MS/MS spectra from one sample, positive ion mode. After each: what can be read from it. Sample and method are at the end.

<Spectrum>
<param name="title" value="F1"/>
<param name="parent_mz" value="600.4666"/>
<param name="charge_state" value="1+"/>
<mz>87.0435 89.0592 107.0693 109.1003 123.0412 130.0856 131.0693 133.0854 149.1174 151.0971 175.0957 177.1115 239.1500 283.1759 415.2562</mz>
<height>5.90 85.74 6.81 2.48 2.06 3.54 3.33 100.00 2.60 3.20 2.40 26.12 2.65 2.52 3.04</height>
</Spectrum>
Peaks explained: 177.1115 C8H17O4+, 133.0854 C6H13O3+, 89.0592 C4H9O2+. Likely Polidocanol, CCCCCCCCCCCCOCCOCCOCCOCCOCCOCCOCCOCCOCCO or a close isomer (C30H62O10, [M+NH4]+). Class: Organooxygen compounds. Confidence 0.85. Elutes at 601 s.
Candidates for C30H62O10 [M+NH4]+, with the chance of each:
- 85% Polidocanol, CCCCCCCCCCCCOCCOCCOCCOCCOCCOCCOCCOCCOCCO
- 15% not listed

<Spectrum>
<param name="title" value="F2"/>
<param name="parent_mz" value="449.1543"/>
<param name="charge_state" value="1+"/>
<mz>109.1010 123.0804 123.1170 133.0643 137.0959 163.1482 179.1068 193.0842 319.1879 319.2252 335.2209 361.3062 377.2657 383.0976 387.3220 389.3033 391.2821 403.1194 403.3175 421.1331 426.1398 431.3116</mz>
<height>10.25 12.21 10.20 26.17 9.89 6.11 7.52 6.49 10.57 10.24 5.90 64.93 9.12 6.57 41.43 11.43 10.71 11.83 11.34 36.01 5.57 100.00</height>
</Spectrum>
Fragments with one fitting formula: 163.1482 C12H19+, 123.1170 C9H15+, 109.1010 C8H13+. No formula scored well. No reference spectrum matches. Elutes at 599 s.

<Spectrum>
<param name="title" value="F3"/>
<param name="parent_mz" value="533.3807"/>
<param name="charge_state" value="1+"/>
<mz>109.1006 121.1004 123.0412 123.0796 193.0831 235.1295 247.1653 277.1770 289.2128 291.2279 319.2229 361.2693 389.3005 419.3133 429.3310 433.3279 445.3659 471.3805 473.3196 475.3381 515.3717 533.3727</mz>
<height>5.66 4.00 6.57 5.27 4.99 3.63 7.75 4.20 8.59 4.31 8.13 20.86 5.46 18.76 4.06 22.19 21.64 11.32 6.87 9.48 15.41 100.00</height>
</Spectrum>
Precursor loses H2O to 515.3717. Ranked ion formulas (unconfirmed): C30H54NaO6+ 0.62. The first would be C30H54O6 as [M+Na]+. Under C30H54NaO6+: peaks explained: 515.3717 C30H52NaO5+, 473.3196 C27H46NaO5+, 471.3805 C29H52NaO3+, 361.2693 C21H38NaO3+, 319.2229 C18H32NaO3+, 247.1653 C14H24NaO2+. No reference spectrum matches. Elutes at 613 s.

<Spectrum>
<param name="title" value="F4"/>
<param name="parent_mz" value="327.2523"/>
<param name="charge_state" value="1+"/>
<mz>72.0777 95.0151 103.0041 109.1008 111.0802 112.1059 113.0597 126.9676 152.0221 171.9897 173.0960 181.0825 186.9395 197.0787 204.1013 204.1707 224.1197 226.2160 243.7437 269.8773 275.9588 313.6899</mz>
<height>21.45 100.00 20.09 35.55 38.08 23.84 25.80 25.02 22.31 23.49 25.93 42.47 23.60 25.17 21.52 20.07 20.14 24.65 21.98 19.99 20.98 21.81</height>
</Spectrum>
Tentative composition C19H35O4+. A better scan would help confirm this. Elutes at 551 s.

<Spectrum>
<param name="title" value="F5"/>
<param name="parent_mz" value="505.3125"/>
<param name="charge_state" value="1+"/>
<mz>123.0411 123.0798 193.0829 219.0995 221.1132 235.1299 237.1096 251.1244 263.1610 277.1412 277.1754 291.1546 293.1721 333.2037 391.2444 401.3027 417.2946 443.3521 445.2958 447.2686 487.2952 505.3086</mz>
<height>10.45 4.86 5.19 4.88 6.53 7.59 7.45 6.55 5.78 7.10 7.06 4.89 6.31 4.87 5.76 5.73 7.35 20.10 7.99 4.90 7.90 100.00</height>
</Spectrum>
Tentative composition C24H50KO8+. This ion alone may not settle the call. Elutes at 569 s.

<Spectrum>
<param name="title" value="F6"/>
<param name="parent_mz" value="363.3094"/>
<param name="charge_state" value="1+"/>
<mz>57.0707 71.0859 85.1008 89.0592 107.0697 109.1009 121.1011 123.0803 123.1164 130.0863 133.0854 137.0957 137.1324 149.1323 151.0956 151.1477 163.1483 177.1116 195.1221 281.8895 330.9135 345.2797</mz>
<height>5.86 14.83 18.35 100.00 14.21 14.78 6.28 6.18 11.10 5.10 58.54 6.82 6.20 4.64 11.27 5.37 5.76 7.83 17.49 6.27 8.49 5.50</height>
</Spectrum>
Main product ions: 195.1221 C8H19O5+, 85.1008 C6H13+, 71.0859 C5H11+. [M+H]+ of C20H42O5; a weak lead is 3,6,9,12-Tetraoxatetracosan-1-ol, CCCCCCCCCCCCOCCOCCOCCOCCO or something close to it. Class: Organooxygen compounds. Confidence 0.55. Elutes at 611 s.
Candidates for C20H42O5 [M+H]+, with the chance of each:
- 23% 3,6,9,12-Tetraoxatetracosan-1-ol, CCCCCCCCCCCCOCCOCCOCCOCCO
- 3% 2-[2-[2-[2-(3-methylundecoxy)ethoxy]ethoxy]ethoxy]ethanol, CCCCCCCCC(C)CCOCCOCCOCCOCCO
- 74% not listed

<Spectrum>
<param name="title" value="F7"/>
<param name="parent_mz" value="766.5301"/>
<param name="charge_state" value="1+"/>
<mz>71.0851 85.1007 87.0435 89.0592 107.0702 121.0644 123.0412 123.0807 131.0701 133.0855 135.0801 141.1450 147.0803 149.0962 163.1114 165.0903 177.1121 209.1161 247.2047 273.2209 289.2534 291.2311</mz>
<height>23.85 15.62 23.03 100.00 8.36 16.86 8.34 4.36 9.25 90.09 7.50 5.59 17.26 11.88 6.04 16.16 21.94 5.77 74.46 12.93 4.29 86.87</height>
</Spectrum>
Assigned ions: 291.2311 C19H31O2+, 247.2047 C17H27O+, 133.0855 C6H13O3+, 89.0592 C4H9O2+. [M+NH4]+ of C39H72O13; a weak lead is CCCCCCCCCc1ccc(OCCOCCOCCOCCOCCOCCOCCOCCOCCOCCOCCOCCO)cc1 or something close to it. Confidence 0.52. Elutes at 590 s.
Candidates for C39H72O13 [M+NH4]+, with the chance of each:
- 33% CCCCCCCCCc1ccc(OCCOCCOCCOCCOCCOCCOCCOCCOCCOCCOCCOCCO)cc1
- 4% CCCCCCC(C)(C)c1ccc(OCCOCCOCCOCCOCCOCCOCCOCCOCCOCCOCCOCCO)cc1
- 63% not listed

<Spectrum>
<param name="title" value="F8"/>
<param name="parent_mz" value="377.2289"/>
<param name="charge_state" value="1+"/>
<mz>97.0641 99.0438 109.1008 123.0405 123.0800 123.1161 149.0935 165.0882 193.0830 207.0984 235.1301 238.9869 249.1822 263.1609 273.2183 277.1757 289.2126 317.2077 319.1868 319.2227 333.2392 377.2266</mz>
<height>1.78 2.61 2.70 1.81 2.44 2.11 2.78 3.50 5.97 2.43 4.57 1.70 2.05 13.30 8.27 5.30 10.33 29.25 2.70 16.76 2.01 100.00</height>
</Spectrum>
Precursor loses C2H4O2 to 317.2077. Main product ions: 319.2227 C18H32NaO3+, 289.2126 C17H30NaO2+, 263.1609 C14H24NaO3+, 193.0830 C9H14NaO3+. Likely formula C20H34O5 ([M+Na]+, ion C20H34NaO5+). Confidence 0.77. Elutes at 553 s.

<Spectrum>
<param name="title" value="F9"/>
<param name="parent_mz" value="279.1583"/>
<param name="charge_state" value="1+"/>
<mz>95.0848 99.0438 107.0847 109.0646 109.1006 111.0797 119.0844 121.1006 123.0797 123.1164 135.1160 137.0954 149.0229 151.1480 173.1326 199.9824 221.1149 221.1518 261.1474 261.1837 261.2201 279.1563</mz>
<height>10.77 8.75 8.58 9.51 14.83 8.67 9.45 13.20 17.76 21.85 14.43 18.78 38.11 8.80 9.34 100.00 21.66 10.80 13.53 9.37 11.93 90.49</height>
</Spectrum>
Precursor loses H2O to 261.1474. Fragment formulas: 221.1149 C13H17O3+, 149.0229 C8H5O3+, 137.0954 C9H13O+, 123.1164 C9H15+. Likely formula C16H22O4 ([M+H]+, ion C16H23O4+). Confidence 0.85. Elutes at 585 s.
Candidates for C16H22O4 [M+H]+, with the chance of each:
- 27% Dibutyl phthalate, CCCCOC(=O)c1ccccc1C(=O)OCCCC
- 73% not listed

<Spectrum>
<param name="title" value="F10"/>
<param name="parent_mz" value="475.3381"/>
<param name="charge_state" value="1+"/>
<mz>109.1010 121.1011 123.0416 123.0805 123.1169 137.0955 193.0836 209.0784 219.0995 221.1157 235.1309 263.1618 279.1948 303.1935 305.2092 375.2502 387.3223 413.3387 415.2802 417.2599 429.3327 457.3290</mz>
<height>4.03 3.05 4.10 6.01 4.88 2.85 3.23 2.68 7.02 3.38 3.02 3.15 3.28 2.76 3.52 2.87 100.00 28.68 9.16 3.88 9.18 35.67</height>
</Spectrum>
Precursor loses H2O to 457.3290. Ranked ion formulas (unconfirmed): C29H47O5+ 0.81; C27H48NaO5+ 0.15. Under C29H47O5+: fragment formulas: 457.3290 C29H45O4+, 413.3387 C28H45O2+, 387.3223 C26H43O2+. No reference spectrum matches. Elutes at 586 s.

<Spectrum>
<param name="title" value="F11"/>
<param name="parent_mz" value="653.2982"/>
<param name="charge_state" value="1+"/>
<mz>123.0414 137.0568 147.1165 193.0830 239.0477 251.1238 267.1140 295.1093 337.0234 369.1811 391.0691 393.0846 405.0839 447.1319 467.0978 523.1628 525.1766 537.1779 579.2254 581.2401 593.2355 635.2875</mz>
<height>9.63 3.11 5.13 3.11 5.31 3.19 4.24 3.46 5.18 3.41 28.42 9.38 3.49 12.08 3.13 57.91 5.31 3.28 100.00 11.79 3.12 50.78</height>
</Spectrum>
Precursor loses H2O to 635.2875. Ranked ion formulas (unconfirmed): C40H42N2NaO5+ 0.70. The first would be C40H42N2O5 as [M+Na]+. Under C40H42N2NaO5+: main product ions: 579.2254 C36H32N2NaO4+, 523.1628 C32H24N2NaO4+. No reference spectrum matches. Elutes at 599 s.

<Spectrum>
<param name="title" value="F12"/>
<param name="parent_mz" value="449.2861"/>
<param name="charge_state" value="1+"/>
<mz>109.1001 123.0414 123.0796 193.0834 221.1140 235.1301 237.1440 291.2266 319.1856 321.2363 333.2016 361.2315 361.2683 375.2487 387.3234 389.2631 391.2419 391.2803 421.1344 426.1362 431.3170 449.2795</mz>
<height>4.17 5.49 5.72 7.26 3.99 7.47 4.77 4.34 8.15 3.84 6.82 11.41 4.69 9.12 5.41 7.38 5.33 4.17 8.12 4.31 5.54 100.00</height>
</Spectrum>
Precursor loses C2H4O2 to 389.2631. Ranked ion formulas (unconfirmed): C24H42NaO6+ 0.09. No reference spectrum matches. Elutes at 576 s.

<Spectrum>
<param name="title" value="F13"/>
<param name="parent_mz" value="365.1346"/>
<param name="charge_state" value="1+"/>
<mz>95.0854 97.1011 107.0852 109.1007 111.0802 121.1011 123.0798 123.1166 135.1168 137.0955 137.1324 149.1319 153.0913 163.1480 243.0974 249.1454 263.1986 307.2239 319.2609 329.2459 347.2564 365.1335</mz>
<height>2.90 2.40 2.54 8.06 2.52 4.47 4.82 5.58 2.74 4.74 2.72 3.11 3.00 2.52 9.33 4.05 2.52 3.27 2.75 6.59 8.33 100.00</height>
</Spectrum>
Peaks explained: 243.0974 C13H16NaO3+, 137.0955 C9H13O+, 123.1166 C9H15+, 109.1007 C8H13+. Tentative composition C20H22NaO5+. Confidence 0.60. Elutes at 576 s.

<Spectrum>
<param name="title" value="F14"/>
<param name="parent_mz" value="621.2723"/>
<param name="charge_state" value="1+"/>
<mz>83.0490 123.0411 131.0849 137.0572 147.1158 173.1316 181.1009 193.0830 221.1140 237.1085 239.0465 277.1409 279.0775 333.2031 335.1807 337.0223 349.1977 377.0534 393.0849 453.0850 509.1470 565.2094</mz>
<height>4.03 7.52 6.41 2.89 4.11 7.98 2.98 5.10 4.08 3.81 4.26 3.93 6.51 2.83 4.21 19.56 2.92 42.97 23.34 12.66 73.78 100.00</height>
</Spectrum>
Precursor loses C4H8 to 565.2094. Fragments with one fitting formula: 173.1316 C13H17+, 131.0849 C10H11+. Ranked ion formulas (unconfirmed): C26H46NaO15+ 0.23. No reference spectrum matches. Elutes at 585 s.

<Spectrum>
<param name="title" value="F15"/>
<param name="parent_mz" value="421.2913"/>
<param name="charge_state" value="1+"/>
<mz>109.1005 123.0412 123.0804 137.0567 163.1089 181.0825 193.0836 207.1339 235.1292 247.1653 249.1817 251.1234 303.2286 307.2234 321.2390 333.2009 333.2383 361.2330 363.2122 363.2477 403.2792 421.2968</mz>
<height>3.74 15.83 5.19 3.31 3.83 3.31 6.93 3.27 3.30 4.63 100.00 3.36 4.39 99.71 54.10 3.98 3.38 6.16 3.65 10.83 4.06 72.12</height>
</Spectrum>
Ranked ion formulas (unconfirmed): C23H42NaO5+ 0.28. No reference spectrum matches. Elutes at 555 s.

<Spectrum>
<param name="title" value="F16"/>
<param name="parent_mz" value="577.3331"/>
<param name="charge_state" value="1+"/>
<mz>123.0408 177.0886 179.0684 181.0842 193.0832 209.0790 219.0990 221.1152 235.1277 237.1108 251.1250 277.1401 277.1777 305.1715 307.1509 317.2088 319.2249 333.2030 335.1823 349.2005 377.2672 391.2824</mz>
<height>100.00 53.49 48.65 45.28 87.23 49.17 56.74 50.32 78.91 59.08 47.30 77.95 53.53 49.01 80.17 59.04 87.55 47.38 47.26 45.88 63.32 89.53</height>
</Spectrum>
Ranked ion formulas (unconfirmed): C30H50NaO9+ 0.15. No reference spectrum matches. Elutes at 568 s.

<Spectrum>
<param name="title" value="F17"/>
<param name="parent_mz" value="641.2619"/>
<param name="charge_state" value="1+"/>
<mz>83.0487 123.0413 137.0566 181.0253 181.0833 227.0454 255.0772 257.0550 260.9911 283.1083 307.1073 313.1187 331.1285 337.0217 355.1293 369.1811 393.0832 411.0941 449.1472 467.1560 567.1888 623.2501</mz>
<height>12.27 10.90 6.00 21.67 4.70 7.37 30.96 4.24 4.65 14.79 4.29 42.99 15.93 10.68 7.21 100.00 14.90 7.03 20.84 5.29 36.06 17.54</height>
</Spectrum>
Precursor loses H2O to 623.2501. Ranked ion formulas (unconfirmed): C38H38N2NaO6+ 0.13. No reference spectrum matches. Elutes at 577 s.

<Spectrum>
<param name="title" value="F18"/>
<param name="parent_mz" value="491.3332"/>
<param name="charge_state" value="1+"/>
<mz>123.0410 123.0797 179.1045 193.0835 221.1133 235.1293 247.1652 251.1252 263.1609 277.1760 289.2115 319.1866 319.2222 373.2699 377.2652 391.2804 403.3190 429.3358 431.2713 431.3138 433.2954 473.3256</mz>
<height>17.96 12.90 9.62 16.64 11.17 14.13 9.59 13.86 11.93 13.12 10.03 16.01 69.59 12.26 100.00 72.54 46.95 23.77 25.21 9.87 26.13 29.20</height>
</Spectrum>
Ranked ion formulas (unconfirmed): C27H48NaO6+ 0.16. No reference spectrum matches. Elutes at 581 s.

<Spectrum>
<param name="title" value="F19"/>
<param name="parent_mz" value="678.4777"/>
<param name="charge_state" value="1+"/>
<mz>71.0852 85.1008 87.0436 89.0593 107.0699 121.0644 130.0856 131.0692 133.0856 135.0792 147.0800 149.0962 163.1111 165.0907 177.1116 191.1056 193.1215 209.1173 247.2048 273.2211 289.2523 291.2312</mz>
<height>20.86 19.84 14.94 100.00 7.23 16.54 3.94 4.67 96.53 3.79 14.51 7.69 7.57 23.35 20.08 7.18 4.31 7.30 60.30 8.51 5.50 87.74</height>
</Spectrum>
Fragment formulas: 291.2312 C19H31O2+, 133.0856 C6H13O3+, 89.0593 C4H9O2+. [M+NH4]+ of C35H64O11; a weak lead is CCCCCCCCCc1ccc(OCCOCCOCCOCCOCCOCCOCCOCCOCCOCCO)cc1 or something close to it. Confidence 0.52. Elutes at 592 s.
Candidates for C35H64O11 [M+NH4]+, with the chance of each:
- 18% CCCCCCCCCc1ccc(OCCOCCOCCOCCOCCOCCOCCOCCOCCOCCO)cc1
- 14% CCCCCCC(C)(C)c1ccc(OCCOCCOCCOCCOCCOCCOCCOCCOCCOCCO)cc1
- 6% CC(C)CC(C)CC(C)c1ccc(OCCOCCOCCOCCOCCOCCOCCOCCOCCOCCO)cc1
- 62% not listed

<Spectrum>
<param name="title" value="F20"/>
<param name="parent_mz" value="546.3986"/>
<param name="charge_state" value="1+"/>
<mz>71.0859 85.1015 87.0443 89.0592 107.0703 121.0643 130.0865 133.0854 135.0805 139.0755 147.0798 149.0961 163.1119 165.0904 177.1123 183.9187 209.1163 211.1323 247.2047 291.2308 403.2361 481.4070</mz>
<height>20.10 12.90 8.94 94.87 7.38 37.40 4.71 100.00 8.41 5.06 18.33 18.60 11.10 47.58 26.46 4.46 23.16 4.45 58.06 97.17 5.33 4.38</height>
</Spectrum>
Peaks explained: 291.2308 C19H31O2+, 247.2047 C17H27O+, 165.0904 C10H13O2+, 121.0643 C8H9O+. [M+NH4]+ of C29H52O8; a weak lead is CCCCCCCCCc1ccc(OCCOCCOCCOCCOCCOCCOCCO)cc1 or something close to it. Class: Benzene and substituted derivatives. Confidence 0.52. Elutes at 596 s.
Candidates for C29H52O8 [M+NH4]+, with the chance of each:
- 21% CCCCCCCCCc1ccc(OCCOCCOCCOCCOCCOCCOCCO)cc1
- 18% CCCCCCC(C)(C)c1ccc(OCCOCCOCCOCCOCCOCCOCCO)cc1
- 61% not listed

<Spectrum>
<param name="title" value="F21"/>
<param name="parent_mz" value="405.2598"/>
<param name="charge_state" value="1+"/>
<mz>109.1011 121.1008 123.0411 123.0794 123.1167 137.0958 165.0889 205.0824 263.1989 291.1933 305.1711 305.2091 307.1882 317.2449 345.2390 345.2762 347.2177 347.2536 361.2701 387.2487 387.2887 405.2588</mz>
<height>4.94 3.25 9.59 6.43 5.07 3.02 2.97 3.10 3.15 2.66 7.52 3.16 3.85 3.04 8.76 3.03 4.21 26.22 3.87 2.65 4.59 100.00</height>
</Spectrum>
Precursor loses H2O to 387.2487, CO2 to 361.2701, C2H4O2 to 345.2390. Fragments: 347.2536 C20H36NaO3+, 123.0411 C5H8NaO2+. Tentative composition C22H38NaO5+. Confidence 0.60. Elutes at 575 s.

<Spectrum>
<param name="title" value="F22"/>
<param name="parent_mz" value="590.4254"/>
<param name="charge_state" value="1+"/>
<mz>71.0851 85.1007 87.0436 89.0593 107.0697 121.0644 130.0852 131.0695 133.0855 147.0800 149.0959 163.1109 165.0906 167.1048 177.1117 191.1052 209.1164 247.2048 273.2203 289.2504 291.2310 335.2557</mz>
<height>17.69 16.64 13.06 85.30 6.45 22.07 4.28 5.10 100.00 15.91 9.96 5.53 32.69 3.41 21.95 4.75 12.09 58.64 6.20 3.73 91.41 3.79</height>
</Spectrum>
Main product ions: 291.2310 C19H31O2+, 247.2048 C17H27O+, 165.0906 C10H13O2+, 121.0644 C8H9O+. [M+NH4]+ of C31H56O9; a weak lead is CCCCCCCCCc1ccc(OCCOCCOCCOCCOCCOCCOCCOCCO)cc1 or something close to it. Class: Phenol ethers. Confidence 0.52. Elutes at 594 s.
Candidates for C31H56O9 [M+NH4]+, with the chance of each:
- 30% CCCCCCCCCc1ccc(OCCOCCOCCOCCOCCOCCOCCOCCO)cc1
- 20% CCCCCCC(C)(C)c1ccc(OCCOCCOCCOCCOCCOCCOCCOCCO)cc1
- 50% not listed

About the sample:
MS platform: LTQ Orbitrap Elite
Material: sea spray aerosol on filter
Run type: standard
Dataset: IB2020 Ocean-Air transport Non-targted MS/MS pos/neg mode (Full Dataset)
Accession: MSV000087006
